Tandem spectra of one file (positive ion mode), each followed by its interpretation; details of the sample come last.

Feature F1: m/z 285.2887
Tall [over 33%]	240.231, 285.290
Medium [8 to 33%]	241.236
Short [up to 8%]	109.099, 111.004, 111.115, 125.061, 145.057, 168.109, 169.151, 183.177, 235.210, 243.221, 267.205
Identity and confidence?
Likely formula C17H36N2O ([M+H]+, ion C17H37N2O+). This scan alone may not settle the call. (p = 0.87). Retention 4.7 min.
Annotated peaks: m/z 240.231 C15H30NO+ (loss of C2H7N); m/z 285.290 precursor
Chance of each structure for C17H36N2O [M+H]+: N-[3-(Dimethylamino)propyl]dodecanamide, CCCCCCCCCCCC(=O)NCCCN(C)C 0.09; N-[2-(dimethylamino)ethyl]tridecanamide, CCCCCCCCCCCCC(=O)NCCN(C)C 0.04; N-[3-(ethylamino)propyl]dodecanamide, CCCCCCCCCCCC(=O)NCCCNCC 0.03; none of these 0.84

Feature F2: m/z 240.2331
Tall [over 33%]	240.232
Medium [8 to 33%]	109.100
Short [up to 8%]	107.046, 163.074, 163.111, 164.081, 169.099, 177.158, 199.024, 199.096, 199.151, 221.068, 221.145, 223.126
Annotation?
Ion formula probably C15H30NO+. This scan alone may not settle the call. Retention 4.7 min.

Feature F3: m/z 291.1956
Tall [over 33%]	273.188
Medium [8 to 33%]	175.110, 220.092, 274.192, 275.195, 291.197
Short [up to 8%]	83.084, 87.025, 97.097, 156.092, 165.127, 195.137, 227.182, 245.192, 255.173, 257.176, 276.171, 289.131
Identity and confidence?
Ion formula probably C18H27O3+. Retention 4.7 min.

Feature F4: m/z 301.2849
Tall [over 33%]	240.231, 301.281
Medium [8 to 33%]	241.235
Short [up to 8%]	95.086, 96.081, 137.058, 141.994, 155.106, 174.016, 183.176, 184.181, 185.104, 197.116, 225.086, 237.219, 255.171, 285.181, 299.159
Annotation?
Ranked ion formulas (unconfirmed): C17H37N2O2+ 0.27. Small ions: 95.086 C7H11+. Retention 4.8 min.

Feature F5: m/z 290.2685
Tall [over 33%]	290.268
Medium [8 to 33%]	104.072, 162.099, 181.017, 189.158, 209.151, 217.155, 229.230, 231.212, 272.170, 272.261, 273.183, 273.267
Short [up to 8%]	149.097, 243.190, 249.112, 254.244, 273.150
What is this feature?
Ion formula probably C16H36NO3+. This scan alone may not settle the call. Retention 4.8 min.

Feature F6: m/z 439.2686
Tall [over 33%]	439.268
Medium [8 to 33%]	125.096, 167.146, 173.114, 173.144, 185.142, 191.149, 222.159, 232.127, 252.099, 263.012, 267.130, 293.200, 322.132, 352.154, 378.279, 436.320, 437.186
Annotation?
No confident match or formula. Retention 4.8 min.

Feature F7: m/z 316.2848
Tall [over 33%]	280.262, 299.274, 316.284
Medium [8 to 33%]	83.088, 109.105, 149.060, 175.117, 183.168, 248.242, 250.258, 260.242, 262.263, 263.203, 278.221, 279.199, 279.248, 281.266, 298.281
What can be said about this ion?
Ion formula probably C18H38NO3+. Some main peaks are unassigned, so the spectrum may be mixed. Retention 4.8 min.

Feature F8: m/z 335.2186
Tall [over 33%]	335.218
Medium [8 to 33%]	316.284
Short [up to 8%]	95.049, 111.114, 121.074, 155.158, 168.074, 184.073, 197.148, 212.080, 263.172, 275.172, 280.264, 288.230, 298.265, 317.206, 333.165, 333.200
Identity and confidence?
Ion formula probably C18H32NaO4+. This scan alone may not settle the call. Retention 4.9 min.

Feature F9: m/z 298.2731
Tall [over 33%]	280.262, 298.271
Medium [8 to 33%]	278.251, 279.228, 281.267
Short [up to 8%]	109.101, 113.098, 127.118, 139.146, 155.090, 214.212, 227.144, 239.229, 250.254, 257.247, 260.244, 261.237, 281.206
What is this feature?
Likely formula C18H35NO2 ([M+H]+, ion C18H36NO2+). (p = 0.81). Retention 4.9 min.
Annotated peaks: m/z 109.101 C8H13+; m/z 257.247 C16H33O2+ (loss of C2H3N); m/z 280.262 C18H34NO+ (loss of H2O); m/z 298.271 precursor

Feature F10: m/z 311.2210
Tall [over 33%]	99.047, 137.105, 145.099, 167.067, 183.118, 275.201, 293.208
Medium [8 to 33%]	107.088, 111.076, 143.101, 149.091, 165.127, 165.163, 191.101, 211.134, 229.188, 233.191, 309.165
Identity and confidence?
Mass differences fit 2 H2O to 275.201, C6H10O4 to 165.163. Small ions: 165.163 C12H21+. Retention 4.9 min.

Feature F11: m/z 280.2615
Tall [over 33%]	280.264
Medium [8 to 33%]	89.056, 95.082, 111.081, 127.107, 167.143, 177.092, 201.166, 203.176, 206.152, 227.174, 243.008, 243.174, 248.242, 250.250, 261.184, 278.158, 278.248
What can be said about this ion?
Ion formula probably C18H34NO+. This scan alone may not settle the call. Retention 4.9 min.

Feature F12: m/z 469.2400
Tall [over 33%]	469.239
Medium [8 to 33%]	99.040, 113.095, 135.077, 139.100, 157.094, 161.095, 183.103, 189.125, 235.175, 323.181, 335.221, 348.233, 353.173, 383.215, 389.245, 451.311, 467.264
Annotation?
Ion formula probably C22H38NaO9+. The call may need more than this one scan. Retention 4.9 min.

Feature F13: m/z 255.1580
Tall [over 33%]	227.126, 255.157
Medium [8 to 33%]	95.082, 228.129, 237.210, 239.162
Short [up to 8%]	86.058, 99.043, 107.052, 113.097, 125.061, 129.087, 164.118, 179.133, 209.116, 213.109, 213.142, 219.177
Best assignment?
Ion formula probably C14H23O4+. (p = 0.63). Retention 4.9 min.
Annotated peaks: m/z 99.043 C5H7O2+; m/z 113.097 C7H13O+; m/z 209.116 C12H17O3+ (loss of C2H6O); m/z 227.126 C12H19O4+ (loss of C2H4); m/z 255.157 precursor

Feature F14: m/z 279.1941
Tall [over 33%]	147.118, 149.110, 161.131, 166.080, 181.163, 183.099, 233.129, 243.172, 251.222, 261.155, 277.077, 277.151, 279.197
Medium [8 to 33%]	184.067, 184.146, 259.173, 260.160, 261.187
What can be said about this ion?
Ion formula probably C17H27O3+. This scan alone may not settle the call. Retention 5.0 min.

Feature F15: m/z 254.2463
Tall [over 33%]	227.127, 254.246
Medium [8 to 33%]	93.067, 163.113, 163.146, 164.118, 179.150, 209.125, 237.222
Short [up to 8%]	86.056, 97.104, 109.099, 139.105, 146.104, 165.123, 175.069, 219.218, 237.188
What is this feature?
The ion is C16H32NO+. This scan alone may not settle the call. Some main peaks are unassigned, so the spectrum may be mixed. Retention 5.0 min.

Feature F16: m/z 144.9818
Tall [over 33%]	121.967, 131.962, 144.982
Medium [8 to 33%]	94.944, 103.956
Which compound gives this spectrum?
Ion formula probably C5H2N2NaS+. This scan alone may not settle the call. Some main peaks are unassigned, so the spectrum may be mixed. Retention 5.0 min.

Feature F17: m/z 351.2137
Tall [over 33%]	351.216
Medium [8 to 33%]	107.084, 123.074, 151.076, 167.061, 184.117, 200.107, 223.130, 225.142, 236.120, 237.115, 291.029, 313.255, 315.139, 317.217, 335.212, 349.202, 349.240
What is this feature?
Ion formula probably C20H31O5+. This scan alone may not settle the call. Retention 5.0 min.

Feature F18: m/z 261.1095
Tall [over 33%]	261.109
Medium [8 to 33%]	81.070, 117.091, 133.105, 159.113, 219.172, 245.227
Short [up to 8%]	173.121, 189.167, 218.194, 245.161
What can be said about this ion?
Ion formula probably C13H18NaO4+. This scan alone may not settle the call. Retention 5.0 min.

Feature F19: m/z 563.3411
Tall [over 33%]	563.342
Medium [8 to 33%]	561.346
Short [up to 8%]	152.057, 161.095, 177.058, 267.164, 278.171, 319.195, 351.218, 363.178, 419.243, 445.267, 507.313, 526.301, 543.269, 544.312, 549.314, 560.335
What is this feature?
The ion is C26H52NaO11+. This ion alone may not settle the call. Retention 5.0 min.

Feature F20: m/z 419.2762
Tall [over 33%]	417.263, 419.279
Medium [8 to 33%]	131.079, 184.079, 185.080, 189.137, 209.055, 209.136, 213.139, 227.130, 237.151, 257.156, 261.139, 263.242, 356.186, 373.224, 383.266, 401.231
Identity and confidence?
Ion formula probably C25H39O5+. This scan alone may not settle the call. Retention 5.0 min.

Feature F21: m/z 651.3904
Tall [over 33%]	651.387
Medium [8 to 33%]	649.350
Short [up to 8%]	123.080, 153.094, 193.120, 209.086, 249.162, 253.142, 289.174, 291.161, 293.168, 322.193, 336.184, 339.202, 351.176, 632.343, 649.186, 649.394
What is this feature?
Ion formula probably C30H60NaO13+. This ion alone may not settle the call. Retention 5.0 min.

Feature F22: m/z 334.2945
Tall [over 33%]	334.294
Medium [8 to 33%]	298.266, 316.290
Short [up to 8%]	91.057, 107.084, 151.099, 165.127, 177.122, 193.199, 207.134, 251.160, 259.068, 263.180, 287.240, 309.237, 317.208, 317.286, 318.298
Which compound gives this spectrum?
Ion formula probably C18H40NO4+. This scan alone may not settle the call. Retention 5.0 min.

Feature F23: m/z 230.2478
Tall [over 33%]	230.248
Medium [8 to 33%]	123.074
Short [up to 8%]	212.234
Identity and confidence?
The ion is C14H32NO+. This scan alone may not settle the call. Retention 5.1 min.

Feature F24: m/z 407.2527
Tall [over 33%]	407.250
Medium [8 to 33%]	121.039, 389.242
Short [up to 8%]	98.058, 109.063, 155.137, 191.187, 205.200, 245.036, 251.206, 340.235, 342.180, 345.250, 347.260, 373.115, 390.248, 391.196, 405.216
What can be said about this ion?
Ranked ion formulas (unconfirmed): C22H35N2O5+ 0.58. The first would be C22H34N2O5 as [M+H]+. Under C22H35N2O5+: assigned ions: 389.242 C22H33N2O4+, 121.039 C6H5N2O+, 109.063 C7H9O+. Mass differences fit H2O to 389.242. Retention 5.1 min.

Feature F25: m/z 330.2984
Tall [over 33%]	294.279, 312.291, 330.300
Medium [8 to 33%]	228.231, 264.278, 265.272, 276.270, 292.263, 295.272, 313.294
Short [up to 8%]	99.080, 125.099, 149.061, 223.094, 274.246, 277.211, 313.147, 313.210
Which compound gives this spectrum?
Ion formula probably C19H40NO3+. (p = 0.86). Retention 5.1 min.
Annotated peaks: m/z 99.080 C6H11O+; m/z 228.231 C14H30NO+; m/z 294.279 C19H36NO+ (loss of 2 H2O); m/z 312.291 C19H38NO2+ (loss of H2O); m/z 330.300 precursor

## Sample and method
Organism: Homo sapiens
Acquired on: maXis
Study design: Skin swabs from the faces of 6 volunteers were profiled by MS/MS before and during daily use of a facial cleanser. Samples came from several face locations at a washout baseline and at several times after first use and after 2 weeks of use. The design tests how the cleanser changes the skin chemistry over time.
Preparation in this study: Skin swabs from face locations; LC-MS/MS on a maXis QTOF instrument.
This injection: treatment: Colgate facial cleanser; material: facial skin swab; time: day 1, 24 hours after first use
Data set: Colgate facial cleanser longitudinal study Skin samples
Keywords: Facial cleanser, skin, temporal
Repository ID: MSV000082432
